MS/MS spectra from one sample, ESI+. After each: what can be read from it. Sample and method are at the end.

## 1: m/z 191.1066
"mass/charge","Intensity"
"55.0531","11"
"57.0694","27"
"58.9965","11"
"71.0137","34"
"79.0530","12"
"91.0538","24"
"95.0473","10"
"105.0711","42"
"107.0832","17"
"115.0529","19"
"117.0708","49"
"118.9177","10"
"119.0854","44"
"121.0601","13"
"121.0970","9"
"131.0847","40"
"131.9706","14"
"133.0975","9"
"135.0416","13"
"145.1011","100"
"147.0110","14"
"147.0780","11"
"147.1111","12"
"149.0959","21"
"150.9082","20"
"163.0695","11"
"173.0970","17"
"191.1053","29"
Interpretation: Composition C12H15O2+; not identified further.

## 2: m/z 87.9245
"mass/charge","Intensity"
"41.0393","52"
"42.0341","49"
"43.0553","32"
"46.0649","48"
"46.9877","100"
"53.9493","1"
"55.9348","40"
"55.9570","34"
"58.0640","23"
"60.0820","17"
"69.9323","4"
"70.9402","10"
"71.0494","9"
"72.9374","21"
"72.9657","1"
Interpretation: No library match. Formula: undetermined.

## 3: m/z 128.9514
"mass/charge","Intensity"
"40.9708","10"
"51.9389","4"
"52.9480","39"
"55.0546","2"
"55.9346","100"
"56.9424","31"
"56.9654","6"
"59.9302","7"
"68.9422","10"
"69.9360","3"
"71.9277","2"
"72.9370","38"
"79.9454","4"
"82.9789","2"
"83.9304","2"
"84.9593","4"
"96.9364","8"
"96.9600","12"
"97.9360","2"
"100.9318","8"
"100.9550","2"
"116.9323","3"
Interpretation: Reads as inorganic or metal-containing ion.

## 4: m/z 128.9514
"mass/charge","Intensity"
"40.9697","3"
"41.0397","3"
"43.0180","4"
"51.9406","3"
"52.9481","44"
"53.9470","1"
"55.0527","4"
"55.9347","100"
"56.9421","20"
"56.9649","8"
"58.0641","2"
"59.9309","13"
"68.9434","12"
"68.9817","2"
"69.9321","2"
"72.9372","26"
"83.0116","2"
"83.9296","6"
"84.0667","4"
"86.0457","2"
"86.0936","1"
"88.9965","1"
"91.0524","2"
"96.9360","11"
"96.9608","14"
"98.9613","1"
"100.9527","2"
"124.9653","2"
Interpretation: Reads as inorganic or metal-containing ion.

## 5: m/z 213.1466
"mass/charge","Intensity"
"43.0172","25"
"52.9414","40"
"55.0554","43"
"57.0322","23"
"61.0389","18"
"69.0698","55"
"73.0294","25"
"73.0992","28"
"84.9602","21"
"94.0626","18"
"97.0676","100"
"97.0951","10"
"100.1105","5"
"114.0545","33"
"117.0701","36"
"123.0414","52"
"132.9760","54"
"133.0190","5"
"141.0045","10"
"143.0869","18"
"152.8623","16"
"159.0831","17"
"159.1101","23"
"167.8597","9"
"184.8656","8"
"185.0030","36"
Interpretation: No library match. Formula: undetermined. Low-mass fragments fit 69.0698 C5H9+, 43.0172 C2H3O+.

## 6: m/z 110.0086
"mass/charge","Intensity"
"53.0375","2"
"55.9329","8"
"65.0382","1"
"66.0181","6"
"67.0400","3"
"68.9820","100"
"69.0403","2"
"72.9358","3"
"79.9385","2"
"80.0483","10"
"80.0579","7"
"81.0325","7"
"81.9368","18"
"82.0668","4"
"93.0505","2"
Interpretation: Reads as inorganic or metal-containing ion.

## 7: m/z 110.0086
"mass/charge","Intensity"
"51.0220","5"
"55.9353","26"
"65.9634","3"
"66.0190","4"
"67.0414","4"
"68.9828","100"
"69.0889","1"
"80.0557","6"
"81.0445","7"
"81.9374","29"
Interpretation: Reads as inorganic or metal-containing ion.

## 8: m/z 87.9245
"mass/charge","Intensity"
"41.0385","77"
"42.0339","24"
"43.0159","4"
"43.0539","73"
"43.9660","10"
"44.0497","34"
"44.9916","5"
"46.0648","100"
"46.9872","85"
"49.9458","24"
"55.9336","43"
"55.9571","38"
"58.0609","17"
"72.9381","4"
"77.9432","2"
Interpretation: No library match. Formula: undetermined.

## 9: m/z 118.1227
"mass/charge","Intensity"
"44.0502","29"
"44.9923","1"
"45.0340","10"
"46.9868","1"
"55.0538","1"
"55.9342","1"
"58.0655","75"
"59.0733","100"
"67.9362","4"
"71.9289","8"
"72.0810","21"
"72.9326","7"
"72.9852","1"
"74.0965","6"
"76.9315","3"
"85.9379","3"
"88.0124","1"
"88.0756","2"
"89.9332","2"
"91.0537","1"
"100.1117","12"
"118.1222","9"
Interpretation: [M+H]+ of C6H15NO, probably N,N-Diethylethanolamine, CCN(CC)CCO.
Chance of each structure for C6H15NO [M+H]+: N,N-Diethylethanolamine, CCN(CC)CCO: 79%; other: 21%
Peaks: 44.0502: C2H6N+ loss of C4H10O; 45.0340: C2H5O+ loss of C4H11N; 58.0655: C3H8N+ loss of C3H8O; 72.0810: C4H10N+ loss of C2H6O; 74.0965: C4H12N+ loss of C2H4O; 100.1117: C6H14N+ loss of H2O; 118.1222: C6H16NO+ (precursor)

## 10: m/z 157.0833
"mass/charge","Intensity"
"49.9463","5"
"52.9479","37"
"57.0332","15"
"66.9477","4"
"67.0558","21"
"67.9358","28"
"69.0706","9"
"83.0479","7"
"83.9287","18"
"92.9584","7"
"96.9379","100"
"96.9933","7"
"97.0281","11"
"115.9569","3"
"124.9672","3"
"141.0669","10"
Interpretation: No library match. Formula: undetermined. Low-mass fragments fit 97.0281 C5H5O2+.

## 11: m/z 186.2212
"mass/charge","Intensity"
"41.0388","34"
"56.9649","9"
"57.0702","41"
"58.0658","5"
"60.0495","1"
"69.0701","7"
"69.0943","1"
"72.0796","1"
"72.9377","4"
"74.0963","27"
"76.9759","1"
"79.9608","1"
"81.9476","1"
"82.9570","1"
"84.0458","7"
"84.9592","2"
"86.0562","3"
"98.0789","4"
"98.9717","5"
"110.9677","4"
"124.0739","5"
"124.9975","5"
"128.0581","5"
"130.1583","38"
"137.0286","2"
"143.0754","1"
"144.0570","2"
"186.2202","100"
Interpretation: Tentative composition C12H28N+. The call may need more than this one scan.
Peaks: 41.0388: C3H5+ loss of C9H23N; 57.0702: C4H9+ loss of C8H19N; 58.0658: C3H8N+ loss of C9H20; 69.0701: C5H9+ loss of C7H19N; 74.0963: C4H12N+ loss of C8H16; 130.1583: C8H20N+ loss of C4H8; 186.2202: C12H28N+ (precursor)

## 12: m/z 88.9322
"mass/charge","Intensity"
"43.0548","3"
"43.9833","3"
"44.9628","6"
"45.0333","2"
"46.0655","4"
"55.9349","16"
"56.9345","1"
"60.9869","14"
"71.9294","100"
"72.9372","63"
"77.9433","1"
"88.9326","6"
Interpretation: Reads as inorganic or metal-containing ion.

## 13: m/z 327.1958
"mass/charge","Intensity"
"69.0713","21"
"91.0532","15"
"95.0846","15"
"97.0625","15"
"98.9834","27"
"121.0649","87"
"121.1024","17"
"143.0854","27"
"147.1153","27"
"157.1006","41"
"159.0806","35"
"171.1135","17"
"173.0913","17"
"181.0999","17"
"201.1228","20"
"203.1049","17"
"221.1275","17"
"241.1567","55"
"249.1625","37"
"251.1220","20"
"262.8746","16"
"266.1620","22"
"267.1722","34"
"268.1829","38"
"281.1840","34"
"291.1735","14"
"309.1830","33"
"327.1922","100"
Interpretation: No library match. Formula: undetermined. Neutral losses: 2 H2O to 291.1735. Low-mass fragments fit 157.1006 C12H13+, 143.0854 C11H11+, 121.0649 C8H9O+.

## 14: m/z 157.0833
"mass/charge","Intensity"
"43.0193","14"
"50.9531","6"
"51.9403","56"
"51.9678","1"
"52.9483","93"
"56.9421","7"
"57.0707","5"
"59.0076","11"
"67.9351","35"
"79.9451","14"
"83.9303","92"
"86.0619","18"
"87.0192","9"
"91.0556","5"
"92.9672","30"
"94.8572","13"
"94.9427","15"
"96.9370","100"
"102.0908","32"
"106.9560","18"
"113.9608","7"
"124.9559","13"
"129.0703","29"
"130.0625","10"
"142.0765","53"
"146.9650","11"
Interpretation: Reads as inorganic or metal-containing ion.

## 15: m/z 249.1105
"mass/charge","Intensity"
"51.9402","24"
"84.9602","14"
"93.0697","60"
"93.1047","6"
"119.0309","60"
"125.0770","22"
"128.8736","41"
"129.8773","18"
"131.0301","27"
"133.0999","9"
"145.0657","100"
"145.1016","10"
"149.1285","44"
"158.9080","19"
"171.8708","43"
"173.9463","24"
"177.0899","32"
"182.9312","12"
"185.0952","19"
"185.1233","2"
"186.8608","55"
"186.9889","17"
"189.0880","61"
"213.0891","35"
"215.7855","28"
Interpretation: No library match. Formula: undetermined. Neutral losses: 2 H2O to 213.0891, C2H4O2 to 189.0880, CH2O2 + H2O to 185.0952. Low-mass fragments fit 93.0697 C7H9+.

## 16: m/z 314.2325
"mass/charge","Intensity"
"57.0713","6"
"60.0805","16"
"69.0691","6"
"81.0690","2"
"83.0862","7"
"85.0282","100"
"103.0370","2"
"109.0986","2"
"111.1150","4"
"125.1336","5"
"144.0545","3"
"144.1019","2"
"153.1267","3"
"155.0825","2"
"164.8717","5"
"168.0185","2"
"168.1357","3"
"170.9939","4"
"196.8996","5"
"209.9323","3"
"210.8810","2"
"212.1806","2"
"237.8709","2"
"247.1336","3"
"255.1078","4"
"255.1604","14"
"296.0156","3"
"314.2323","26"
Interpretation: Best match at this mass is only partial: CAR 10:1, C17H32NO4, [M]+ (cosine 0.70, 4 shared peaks). Ranked ion formulas (unconfirmed): C17H32NO4+ (score 0.33, explains 35%). Low-mass fragments fit 85.0282 C4H5O2+, 69.0691 C5H9+, 60.0805 C3H10N+.

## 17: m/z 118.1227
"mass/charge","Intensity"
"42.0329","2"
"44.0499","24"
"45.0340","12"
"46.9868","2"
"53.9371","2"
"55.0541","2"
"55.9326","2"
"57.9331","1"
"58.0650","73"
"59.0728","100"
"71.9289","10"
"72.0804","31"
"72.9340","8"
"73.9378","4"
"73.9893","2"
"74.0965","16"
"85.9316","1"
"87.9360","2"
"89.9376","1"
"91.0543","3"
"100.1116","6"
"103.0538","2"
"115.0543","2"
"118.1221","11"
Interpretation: [M+H]+ of C6H15NO, probably N,N-Diethylethanolamine, CCN(CC)CCO.
Chance of each structure for C6H15NO [M+H]+: N,N-Diethylethanolamine, CCN(CC)CCO: 79%; other: 21%
Peaks: 44.0499: C2H6N+ loss of C4H10O; 45.0340: C2H5O+ loss of C4H11N; 58.0650: C3H8N+ loss of C3H8O; 72.0804: C4H10N+ loss of C2H6O; 74.0965: C4H12N+ loss of C2H4O; 100.1116: C6H14N+ loss of H2O; 118.1221: C6H16NO+ (precursor)

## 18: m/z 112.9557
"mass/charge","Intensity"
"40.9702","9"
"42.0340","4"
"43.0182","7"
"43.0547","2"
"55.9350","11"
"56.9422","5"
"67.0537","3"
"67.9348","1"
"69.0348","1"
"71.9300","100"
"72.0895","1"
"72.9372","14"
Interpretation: Reads as inorganic or metal-containing ion.

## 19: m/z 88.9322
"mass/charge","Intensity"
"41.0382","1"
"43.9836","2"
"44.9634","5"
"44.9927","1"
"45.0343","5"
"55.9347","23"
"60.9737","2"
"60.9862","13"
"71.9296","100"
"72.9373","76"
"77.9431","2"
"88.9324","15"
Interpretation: Reads as inorganic or metal-containing ion.

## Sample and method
Organism: Homo sapiens
Acquired on: 6545 Q-TOF LC/MS
Title: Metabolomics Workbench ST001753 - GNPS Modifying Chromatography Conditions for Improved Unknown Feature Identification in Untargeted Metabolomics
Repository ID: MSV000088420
